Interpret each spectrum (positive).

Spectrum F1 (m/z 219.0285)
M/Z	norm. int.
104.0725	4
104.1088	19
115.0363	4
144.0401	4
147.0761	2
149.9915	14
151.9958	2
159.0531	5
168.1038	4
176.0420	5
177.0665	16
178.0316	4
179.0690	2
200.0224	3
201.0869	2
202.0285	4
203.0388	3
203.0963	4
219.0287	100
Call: Formula: undetermined. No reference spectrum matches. RT = 17 s

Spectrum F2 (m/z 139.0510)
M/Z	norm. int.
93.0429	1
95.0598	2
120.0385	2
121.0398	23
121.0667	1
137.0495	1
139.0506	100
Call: Neutral losses: H2O to 121.0398. Likely formula C6H6N2O2 ([M+H]+, ion C6H7N2O2+). This scan alone may not settle the call. RT = 23 s.
Structure candidates for C6H6N2O2 [M+H]+, most likely first: Urocanic acid, O=C(O)C=Cc1cnc[nH]1: 0.29 | not listed: 0.71

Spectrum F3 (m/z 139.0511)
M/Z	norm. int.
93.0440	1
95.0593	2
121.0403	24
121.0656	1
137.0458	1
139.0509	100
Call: Neutral losses: H2O to 121.0403. Likely Urocanic acid, O=C(O)C=Cc1cnc[nH]1 (C6H6N2O2, [M+H]+). Class: Azoles. RT = 24 s.
Structure candidates for C6H6N2O2 [M+H]+, most likely first: Urocanic acid, O=C(O)C=Cc1cnc[nH]1: 0.89 | not listed: 0.11

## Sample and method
Source: Mus musculus
Acquired on: maXis
Preparation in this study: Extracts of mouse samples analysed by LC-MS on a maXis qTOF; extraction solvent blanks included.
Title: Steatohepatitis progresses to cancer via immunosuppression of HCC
